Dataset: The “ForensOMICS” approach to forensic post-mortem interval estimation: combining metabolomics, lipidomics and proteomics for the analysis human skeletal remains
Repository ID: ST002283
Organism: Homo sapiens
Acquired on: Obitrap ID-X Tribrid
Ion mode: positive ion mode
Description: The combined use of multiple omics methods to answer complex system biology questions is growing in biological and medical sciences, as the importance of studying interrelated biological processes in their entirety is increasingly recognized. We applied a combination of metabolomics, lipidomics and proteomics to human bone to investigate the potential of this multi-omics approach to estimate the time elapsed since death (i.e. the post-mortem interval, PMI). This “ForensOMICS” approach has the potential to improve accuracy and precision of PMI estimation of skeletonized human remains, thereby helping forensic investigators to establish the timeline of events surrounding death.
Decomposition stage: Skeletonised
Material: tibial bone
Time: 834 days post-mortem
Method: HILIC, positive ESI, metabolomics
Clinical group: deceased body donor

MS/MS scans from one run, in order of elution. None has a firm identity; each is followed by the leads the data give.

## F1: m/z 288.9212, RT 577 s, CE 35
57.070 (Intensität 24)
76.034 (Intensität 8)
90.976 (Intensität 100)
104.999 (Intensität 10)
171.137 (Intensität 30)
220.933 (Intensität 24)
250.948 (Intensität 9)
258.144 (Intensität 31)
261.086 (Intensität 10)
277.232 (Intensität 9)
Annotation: No annotation.

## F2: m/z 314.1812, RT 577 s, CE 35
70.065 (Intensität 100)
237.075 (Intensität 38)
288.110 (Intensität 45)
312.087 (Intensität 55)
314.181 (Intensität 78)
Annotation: Composition C13H24N5O4+; not identified further. This scan alone may not settle the call.

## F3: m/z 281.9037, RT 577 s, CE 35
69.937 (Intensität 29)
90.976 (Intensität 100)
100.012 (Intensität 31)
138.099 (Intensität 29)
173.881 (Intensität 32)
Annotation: Likely inorganic or metal-containing ion. (p = 0.65)

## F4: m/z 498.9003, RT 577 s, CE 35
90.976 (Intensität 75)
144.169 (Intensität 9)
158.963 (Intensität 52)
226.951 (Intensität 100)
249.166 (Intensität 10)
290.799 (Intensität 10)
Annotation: Reads as salt cluster ion (C7H3O10F6Na6+). (p = 0.96)

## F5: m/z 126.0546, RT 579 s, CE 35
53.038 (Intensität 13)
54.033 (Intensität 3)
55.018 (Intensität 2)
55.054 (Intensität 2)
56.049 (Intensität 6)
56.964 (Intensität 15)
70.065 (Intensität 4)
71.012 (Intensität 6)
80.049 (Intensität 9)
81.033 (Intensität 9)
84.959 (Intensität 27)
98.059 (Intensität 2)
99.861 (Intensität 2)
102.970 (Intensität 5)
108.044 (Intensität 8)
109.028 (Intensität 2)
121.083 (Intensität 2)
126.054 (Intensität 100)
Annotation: Mass differences fit H2O to 108.044, CH3NO to 81.033, CH2O2 to 80.049. Composition C6H8NO2+; not identified further. May be an in-source fragment. (p = 0.98)

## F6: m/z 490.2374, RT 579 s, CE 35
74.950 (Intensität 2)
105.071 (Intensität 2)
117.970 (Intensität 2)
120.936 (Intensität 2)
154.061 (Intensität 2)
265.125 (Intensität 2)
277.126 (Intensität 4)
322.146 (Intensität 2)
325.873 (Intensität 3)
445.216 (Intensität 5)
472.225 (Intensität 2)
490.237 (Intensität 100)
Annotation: Mass differences fit H2O to 472.225, CH3NO to 445.216. Tentative composition C20H33N7NaO6+. This ion alone may not settle the call. (p = 0.69)

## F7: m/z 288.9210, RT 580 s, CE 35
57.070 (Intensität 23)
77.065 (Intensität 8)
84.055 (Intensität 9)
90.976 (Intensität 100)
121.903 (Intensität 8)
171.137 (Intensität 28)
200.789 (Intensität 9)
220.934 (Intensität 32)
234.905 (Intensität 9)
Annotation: Not annotated.

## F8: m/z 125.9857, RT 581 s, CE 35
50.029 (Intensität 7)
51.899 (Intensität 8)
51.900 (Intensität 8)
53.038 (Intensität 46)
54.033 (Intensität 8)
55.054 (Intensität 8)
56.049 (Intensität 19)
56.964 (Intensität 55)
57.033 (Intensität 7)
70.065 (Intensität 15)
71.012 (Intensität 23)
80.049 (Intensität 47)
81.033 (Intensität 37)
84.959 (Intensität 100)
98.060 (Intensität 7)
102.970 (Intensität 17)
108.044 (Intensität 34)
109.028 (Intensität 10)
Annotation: Unknown. The spectrum may be mixed.

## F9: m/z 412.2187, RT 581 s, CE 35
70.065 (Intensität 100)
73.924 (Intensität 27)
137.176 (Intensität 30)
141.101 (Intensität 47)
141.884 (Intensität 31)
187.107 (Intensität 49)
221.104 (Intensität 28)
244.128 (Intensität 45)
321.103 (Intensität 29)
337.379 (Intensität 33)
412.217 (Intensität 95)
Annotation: Likely formula C18H29N5O6 ([M+H]+, ion C18H30N5O6+). Class: Polypeptides. This scan alone may not settle the call. (p = 0.78).
Structure candidates for C18H29N5O6 [M+H]+, most likely first: CC(NC(=O)C1CCCN1C(=O)CNC(=O)C(C)NC(=O)C1CCCN1)C(=O)O (in silico) 10% | something else 90%

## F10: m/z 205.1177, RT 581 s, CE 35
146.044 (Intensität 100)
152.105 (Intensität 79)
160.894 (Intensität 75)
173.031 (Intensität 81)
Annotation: Mass differences fit C3H9N to 146.044. Likely formula C8H16N2O4 ([M+H]+, ion C8H17N2O4+).

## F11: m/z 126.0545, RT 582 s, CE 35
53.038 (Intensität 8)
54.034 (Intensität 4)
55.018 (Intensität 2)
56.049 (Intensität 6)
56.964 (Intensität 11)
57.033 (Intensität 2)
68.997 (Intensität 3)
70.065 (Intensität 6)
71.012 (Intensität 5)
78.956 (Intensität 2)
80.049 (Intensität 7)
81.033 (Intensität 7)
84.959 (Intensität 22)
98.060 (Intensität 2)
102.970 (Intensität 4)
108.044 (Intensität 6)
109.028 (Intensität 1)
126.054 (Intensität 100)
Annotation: Mass differences fit H2O to 108.044, CH3NO to 81.033, CH2O2 to 80.049. Composition C6H8NO2+; not identified further. May be an in-source fragment. (p = 0.98)

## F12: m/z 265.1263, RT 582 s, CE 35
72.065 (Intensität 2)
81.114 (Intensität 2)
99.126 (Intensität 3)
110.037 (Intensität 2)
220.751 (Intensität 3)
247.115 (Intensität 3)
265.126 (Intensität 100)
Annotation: Mass differences fit H2O to 247.115. Tentative composition C10H18N4NaO3+. This scan alone may not settle the call.

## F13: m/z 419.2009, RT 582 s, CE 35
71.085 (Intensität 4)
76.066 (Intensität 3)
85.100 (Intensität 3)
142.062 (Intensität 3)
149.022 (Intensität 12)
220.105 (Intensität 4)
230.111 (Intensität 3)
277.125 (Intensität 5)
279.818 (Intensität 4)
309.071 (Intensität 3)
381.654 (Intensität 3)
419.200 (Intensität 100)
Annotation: Likely formula C17H28N6O5 ([M+Na]+, ion C17H28N6NaO5+). This ion alone may not settle the call. (p = 0.73)

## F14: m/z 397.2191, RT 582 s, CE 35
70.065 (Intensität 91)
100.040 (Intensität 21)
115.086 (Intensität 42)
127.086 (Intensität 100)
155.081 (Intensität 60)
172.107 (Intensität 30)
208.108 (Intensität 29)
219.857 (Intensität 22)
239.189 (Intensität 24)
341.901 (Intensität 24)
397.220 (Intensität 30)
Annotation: Likely formula C17H28N6O5 ([M+H]+, ion C17H29N6O5+). (p = 0.78).
Structure candidates for C17H28N6O5 [M+H]+, most likely first: NCC(=O)N1CCCC1C(=O)NC(CCC(N)=O)C(=O)N1CCCC1C(N)=O (in silico) 16% | CC(NC(=O)C1CCCN1C(=O)CN)C(=O)NCC(=O)N1CCCC1C(N)=O 9% | something else 75%

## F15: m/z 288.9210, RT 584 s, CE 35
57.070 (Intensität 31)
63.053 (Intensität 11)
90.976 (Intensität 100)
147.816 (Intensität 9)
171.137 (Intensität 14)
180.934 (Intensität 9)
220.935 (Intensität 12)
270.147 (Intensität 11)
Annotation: Unassigned.

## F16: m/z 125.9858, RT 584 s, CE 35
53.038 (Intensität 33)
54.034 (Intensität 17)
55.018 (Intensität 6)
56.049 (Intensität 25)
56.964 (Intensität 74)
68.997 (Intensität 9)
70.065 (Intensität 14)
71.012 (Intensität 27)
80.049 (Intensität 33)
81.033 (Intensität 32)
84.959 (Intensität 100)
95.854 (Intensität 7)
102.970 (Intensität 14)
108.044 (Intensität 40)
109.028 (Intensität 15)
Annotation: Not annotated. The spectrum may be mixed.

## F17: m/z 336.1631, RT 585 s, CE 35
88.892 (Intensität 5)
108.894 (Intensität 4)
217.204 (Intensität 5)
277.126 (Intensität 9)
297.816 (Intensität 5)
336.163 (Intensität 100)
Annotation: Composition C13H23N5NaO4+; not identified further. This ion alone may not settle the call.

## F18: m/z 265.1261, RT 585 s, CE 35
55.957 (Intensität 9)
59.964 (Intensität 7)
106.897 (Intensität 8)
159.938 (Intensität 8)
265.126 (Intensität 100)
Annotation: Tentative composition C10H18N4NaO3+. This scan alone may not settle the call.

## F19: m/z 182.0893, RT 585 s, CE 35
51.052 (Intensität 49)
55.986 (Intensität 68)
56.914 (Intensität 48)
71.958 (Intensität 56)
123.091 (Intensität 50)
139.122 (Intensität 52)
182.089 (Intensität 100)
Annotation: Tentative composition C6H13N3NaO2+. This ion alone may not settle the call.

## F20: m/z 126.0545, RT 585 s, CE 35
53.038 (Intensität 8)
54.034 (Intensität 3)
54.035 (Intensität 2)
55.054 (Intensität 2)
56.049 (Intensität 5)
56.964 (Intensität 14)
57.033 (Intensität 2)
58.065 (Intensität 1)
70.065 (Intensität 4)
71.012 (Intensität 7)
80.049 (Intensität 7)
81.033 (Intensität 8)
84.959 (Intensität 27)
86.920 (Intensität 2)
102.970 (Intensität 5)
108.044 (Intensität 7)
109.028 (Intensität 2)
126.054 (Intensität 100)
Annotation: Mass differences fit H2O to 108.044, CH3NO to 81.033, CH2O2 to 80.049. Assigned ions: 108.044 C6H6NO+, 81.033 C5H5O+, 71.012 C3H3O2+, 53.038 C4H5+. Composition C6H8NO2+; not identified further. May be an in-source fragment. (p = 0.98)

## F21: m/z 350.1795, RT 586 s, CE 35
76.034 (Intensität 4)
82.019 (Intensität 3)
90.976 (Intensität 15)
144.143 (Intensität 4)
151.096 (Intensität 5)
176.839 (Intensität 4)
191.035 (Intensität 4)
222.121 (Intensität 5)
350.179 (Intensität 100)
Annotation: Tentative composition C14H25N5NaO4+. This ion alone may not settle the call.

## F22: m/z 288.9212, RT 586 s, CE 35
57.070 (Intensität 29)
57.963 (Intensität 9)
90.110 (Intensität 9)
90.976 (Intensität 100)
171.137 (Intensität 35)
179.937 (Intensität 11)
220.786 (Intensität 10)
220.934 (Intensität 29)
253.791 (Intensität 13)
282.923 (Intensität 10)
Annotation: Unknown.

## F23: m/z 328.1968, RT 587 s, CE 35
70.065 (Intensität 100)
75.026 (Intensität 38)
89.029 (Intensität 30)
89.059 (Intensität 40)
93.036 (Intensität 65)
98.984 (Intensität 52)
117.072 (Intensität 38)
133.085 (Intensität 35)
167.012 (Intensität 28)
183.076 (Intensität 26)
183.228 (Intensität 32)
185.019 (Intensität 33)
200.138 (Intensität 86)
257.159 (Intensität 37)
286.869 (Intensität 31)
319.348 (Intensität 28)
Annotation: Likely formula C14H25N5O4 ([M+H]+, ion C14H26N5O4+). This scan alone may not settle the call. (p = 0.83) The spectrum may be mixed.
Structure candidates for C14H25N5O4 [M+H]+, most likely first: NCCCCC(NC(=O)C1CCCN1C=O)C(=O)NCC(N)=O (in silico) 17% | something else 83%

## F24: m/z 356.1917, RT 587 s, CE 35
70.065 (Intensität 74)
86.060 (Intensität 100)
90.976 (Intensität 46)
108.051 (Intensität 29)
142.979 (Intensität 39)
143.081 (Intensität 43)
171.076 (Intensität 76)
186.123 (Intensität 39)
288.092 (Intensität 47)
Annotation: Tentative composition C15H26N5O5+. This scan alone may not settle the call. (p = 0.72)

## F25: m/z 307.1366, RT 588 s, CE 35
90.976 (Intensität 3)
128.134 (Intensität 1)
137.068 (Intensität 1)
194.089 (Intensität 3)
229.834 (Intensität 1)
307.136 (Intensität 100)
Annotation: Likely formula C12H20N4O4 ([M+Na]+, ion C12H20N4NaO4+).
